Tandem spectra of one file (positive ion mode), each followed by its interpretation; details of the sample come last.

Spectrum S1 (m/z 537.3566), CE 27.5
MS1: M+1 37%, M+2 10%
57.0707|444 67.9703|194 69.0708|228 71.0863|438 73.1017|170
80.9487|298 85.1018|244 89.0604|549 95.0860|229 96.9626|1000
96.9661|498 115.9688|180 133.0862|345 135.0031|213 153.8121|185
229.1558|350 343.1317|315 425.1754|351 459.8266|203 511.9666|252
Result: The ion is C29H54KO6+. This ion alone may not settle the call. Much of the strong signal is not assigned to this ion. tR 471 s.

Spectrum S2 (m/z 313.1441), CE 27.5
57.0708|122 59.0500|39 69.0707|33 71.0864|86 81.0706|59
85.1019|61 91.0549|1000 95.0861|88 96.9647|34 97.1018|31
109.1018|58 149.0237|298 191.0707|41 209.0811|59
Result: Likely Benzyl butyl phthalate, CCCCOC(=O)c1ccccc1C(=O)OCc1ccccc1 or a close isomer (C19H20O4, [M+H]+). The spectrum may be mixed. tR 477 s.
Candidates for C19H20O4 [M+H]+, with the chance of each: Benzyl butyl phthalate, CCCCOC(=O)c1ccccc1C(=O)OCc1ccccc1: 89% | not listed: 11%
Fragment ions: 209.0811 = C11H13O4+ | 191.0707 = C11H11O3+ | 149.0237 = C8H5O3+ | 109.1018 = C8H13+ | 95.0861 = C7H11+ | 91.0549 = C7H7+ | 85.1019 = C6H13+ | 81.0706 = C6H9+ | 71.0864 = C5H11+ | 57.0708 = C4H9+

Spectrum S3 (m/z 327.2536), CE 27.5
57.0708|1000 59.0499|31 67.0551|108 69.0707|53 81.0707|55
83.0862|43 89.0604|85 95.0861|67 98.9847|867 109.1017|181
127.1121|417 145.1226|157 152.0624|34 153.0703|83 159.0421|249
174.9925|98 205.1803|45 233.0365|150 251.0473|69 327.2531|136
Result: Best ion formula, uncertain: C19H35O4+. A better scan would help confirm this. The spectrum may be mixed. tR 475 s.
Fragment ions: 327.2531 = C19H35O4+ (precursor) | 205.1803 = C11H25O3+ | 145.1226 = C8H17O2+ | 127.1121 = C8H15O+ | 109.1017 = C8H13+ | 95.0861 = C7H11+ | 83.0862 = C6H11+ | 81.0707 = C6H9+ | 69.0707 = C5H9+ | 67.0551 = C5H7+ | 57.0708 = C4H9+

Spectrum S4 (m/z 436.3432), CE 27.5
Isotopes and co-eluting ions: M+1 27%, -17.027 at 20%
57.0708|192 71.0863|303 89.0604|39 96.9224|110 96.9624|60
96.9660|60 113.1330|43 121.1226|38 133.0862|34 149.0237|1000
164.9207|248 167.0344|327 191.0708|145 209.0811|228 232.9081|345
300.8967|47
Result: [M+NH4]+ of C26H42O4; a weak lead is Diisononyl phthalate, CC(C)CCCCCCOC(=O)c1ccccc1C(=O)OCCCCCCC(C)C or something close to it. Class: Benzene and substituted derivatives. tR 478 s.
Candidates for C26H42O4 [M+NH4]+, with the chance of each: Diisononyl phthalate, CC(C)CCCCCCOC(=O)c1ccccc1C(=O)OCCCCCCC(C)C: 27% | 3-O-pentadecyl 1-O-propyl benzene-1,3-dicarboxylate, CCCCCCCCCCCCCCCOC(=O)c1cccc(C(=O)OCCC)c1: 3% | Dinonyl phthalate, CCCCCCCCCOC(=O)c1ccccc1C(=O)OCCCCCCCCC: 3% | Octyl decyl phthalate, CCCCCCCCCCOC(=O)c1ccccc1C(=O)OCCCCCCCC: 3% | not listed: 64%
Fragment ions: 209.0811 = C11H13O4+ | 191.0708 = C11H11O3+ | 167.0344 = C8H7O4+ | 149.0237 = C8H5O3+ | 113.1330 = C8H17+ | 71.0863 = C5H11+ | 57.0708 = C4H9+

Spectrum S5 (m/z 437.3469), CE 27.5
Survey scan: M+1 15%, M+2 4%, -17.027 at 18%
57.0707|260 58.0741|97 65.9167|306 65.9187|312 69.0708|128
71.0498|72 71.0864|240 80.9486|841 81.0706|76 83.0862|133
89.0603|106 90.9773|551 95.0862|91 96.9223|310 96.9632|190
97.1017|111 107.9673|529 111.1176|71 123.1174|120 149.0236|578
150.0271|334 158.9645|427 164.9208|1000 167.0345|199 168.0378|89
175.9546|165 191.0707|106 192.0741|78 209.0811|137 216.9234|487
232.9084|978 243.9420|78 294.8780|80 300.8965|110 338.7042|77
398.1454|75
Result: The ion is C26H46NO4+. What was isolated is the M+1 isotope of that ion. tR 472 s.

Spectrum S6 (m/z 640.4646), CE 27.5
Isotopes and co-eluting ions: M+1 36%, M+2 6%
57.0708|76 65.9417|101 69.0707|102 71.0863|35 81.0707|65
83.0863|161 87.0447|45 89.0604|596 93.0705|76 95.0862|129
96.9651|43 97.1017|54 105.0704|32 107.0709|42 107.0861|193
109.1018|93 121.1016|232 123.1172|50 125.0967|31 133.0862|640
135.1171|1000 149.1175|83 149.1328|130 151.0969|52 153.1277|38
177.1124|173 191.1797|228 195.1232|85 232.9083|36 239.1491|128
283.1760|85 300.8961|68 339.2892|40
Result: Best ion formula, uncertain: C32H66NO11+. This spectrum alone may not be enough to confirm it. tR 481 s.
Fragment ions: 283.1760 = C12H27O7+ | 195.1232 = C8H19O5+ | 191.1797 = C14H23+ | 177.1124 = C8H17O4+ | 151.0969 = C6H15O4+ | 133.0862 = C6H13O3+ | 109.1018 = C8H13+ | 107.0861 = C8H11+ | 107.0709 = C4H11O3+ | 97.1017 = C7H13+ | 95.0862 = C7H11+ | 93.0705 = C7H9+ | 89.0604 = C4H9O2+ | 87.0447 = C4H7O2+ | 83.0863 = C6H11+ | 81.0707 = C6H9+ | 69.0707 = C5H9+ | 57.0708 = C4H9+

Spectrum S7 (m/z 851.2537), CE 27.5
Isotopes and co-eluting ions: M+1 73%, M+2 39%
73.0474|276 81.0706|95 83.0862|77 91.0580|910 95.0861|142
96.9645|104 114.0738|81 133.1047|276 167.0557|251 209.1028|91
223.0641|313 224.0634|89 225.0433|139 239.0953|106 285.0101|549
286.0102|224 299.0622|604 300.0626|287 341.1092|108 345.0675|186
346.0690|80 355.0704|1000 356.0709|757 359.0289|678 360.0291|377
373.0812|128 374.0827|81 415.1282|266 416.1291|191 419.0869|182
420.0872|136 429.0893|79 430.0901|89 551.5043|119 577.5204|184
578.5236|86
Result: Low-mass fragments fit 95.0861 C7H11+, 83.0862 C6H11+, 81.0706 C6H9+. tR 479 s.

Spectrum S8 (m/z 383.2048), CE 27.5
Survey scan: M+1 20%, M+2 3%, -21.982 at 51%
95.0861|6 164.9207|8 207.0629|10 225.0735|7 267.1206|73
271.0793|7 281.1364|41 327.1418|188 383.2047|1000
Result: [M+Na]+ of C18H32O7, probably Tributyl citrate, CCCCOC(=O)CC(O)(CC(=O)OCCCC)C(=O)OCCCC. Class: Carboxylic acids and derivatives. tR 480 s.
Candidates for C18H32O7 [M+Na]+, with the chance of each: Tributyl citrate, CCCCOC(=O)CC(O)(CC(=O)OCCCC)C(=O)OCCCC: 89% | tris(2-methylpropyl) 2-hydroxypropane-1,2,3-tricarboxylate, CC(C)COC(=O)CC(O)(CC(=O)OCC(C)C)C(=O)OCC(C)C: 6% | not listed: 5%
Fragment ions: 383.2047 = C18H32NaO7+ (precursor) | 327.1418 = C14H24NaO7+ (loss of C4H8) | 281.1364 = C13H22NaO5+ | 207.0629 = C9H12NaO4+

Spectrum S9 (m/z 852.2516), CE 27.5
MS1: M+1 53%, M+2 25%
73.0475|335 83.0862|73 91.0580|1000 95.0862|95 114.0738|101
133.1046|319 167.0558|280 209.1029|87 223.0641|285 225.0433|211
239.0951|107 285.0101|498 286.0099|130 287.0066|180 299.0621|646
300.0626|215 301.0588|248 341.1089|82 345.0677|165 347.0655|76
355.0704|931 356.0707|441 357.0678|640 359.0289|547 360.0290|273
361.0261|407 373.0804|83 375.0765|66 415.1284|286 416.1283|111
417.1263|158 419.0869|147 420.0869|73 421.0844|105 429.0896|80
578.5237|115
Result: Likely siloxane background ion. A better scan would help confirm this. tR 479 s.

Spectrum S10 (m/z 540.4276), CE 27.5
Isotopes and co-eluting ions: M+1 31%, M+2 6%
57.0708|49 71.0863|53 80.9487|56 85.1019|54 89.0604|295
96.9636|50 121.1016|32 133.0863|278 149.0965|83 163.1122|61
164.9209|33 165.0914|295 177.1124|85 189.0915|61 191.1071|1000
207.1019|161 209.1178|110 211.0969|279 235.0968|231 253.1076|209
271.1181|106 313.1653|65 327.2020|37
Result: Best ion formula, uncertain: C31H58NO6+. This spectrum alone may not be enough to confirm it. tR 469 s.
Fragment ions: 313.1653 = C16H25O6+ | 271.1181 = C13H19O6+ | 253.1076 = C13H17O5+ | 235.0968 = C13H15O4+ | 211.0969 = C11H15O4+ | 209.1178 = C12H17O3+ | 207.1019 = C12H15O3+ | 191.1071 = C12H15O2+ | 189.0915 = C12H13O2+ | 165.0914 = C10H13O2+ | 163.1122 = C11H15O+ | 149.0965 = C10H13O+ | 85.1019 = C6H13+ | 71.0863 = C5H11+ | 57.0708 = C4H9+

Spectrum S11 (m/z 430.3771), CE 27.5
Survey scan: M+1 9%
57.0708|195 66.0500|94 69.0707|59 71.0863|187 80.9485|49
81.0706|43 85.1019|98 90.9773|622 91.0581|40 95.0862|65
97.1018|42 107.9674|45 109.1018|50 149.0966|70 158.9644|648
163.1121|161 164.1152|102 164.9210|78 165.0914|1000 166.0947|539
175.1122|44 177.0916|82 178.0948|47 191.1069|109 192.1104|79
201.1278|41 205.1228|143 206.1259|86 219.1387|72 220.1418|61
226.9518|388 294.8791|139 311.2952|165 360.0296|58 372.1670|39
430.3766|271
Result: Best ion formula, uncertain: C29H49O2+. What was isolated is the M+1 isotope of that ion. tR 482 s.

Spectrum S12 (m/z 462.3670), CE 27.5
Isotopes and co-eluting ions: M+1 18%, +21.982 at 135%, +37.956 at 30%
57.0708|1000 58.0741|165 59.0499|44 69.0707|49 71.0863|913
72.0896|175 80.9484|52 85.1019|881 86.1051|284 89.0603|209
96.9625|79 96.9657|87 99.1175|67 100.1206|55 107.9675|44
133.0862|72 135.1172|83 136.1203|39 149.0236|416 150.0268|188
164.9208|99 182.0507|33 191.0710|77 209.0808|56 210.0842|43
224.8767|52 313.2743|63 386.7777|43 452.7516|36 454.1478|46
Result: Best ion formula, uncertain: C29H49O4+. What was isolated is the M+1 isotope of that ion. tR 480 s.

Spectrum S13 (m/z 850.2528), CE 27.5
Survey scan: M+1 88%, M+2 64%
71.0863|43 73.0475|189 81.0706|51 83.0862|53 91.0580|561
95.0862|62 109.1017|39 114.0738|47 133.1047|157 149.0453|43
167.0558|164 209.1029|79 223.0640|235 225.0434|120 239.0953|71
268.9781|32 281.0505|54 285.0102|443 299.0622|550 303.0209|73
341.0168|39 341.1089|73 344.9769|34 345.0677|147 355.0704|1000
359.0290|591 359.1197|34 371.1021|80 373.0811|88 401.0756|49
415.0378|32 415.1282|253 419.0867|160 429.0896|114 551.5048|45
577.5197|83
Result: Likely siloxane background ion. tR 479 s.

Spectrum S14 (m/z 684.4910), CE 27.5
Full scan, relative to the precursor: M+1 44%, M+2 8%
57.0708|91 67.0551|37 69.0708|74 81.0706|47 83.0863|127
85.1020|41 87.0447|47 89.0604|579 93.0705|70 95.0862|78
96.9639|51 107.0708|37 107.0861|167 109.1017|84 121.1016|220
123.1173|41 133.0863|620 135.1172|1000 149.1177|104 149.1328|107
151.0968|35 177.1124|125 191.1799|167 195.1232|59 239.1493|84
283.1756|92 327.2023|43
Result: C34H70NO12+; most likely C34H66O12 as [M+NH4]+. No structure assigned. tR 481 s.
Candidates for C34H66O12 [M+NH4]+, with the chance of each: CC(C)CC(C)(C#CC(C)(CC(C)C)OCCOCCOCCOCCOCCO)OCCOCCOCCOCCOCCO: 35% | not listed: 65%
Fragment ions: 327.2023 = C14H31O8+ | 283.1756 = C12H27O7+ | 239.1493 = C10H23O6+ | 195.1232 = C8H19O5+ | 191.1799 = C14H23+ | 177.1124 = C8H17O4+ | 133.0863 = C6H13O3+ | 109.1017 = C8H13+ | 107.0861 = C8H11+ | 95.0862 = C7H11+ | 93.0705 = C7H9+ | 89.0604 = C4H9O2+ | 87.0447 = C4H7O2+ | 85.1020 = C6H13+ | 83.0863 = C6H11+ | 81.0706 = C6H9+ | 69.0708 = C5H9+ | 57.0708 = C4H9+

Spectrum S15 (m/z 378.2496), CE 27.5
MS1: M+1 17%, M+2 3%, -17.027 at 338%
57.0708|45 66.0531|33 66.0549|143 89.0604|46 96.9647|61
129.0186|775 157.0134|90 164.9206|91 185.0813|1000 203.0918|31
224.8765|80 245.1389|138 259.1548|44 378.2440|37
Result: [M+NH4]+ of C18H32O7, probably Tributyl citrate, CCCCOC(=O)CC(O)(CC(=O)OCCCC)C(=O)OCCCC. Class: Carboxylic acids and derivatives. tR 473 s.
Candidates for C18H32O7 [M+NH4]+, with the chance of each: Tributyl citrate, CCCCOC(=O)CC(O)(CC(=O)OCCCC)C(=O)OCCCC: 72% | tris(2-methylpropyl) 2-hydroxypropane-1,2,3-tricarboxylate, CC(C)COC(=O)CC(O)(CC(=O)OCC(C)C)C(=O)OCC(C)C: 5% | dibutyl 2-(1-butylperoxyethenyl)-2-hydroxybutanedioate, C=C(OOCCCC)C(O)(CC(=O)OCCCC)C(=O)OCCCC: 3% | not listed: 20%
Fragment ions: 259.1548 = C13H23O5+ | 245.1389 = C12H21O5+ (piece *C(O)(CC(=O)OCCCC)C(=O)OCCCC) | 185.0813 = C9H13O4+ | 157.0134 = C6H5O5+ | 129.0186 = C5H5O4+ | 89.0604 = C4H9O2+ | 57.0708 = C4H9+ (piece *CCCC)

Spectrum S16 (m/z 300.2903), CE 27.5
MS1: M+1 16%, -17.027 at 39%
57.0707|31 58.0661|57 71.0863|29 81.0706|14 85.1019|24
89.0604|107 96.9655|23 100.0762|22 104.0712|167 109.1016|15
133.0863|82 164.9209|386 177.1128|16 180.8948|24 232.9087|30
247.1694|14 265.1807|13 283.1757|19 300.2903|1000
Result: The ion is C18H38NO2+. tR 477 s.

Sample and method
Source: Homo sapiens
Mass spectrometer: Thermo Q Exactive Orbitrap
This injection: clinical group: healthy; extract: hexane phase (neutral lipids); material: adipose tissue; chromatography: Reversed phase; Thermo Accucore C18 (150 x 2.1mm,2.6um); extraction phase: HEX
Project: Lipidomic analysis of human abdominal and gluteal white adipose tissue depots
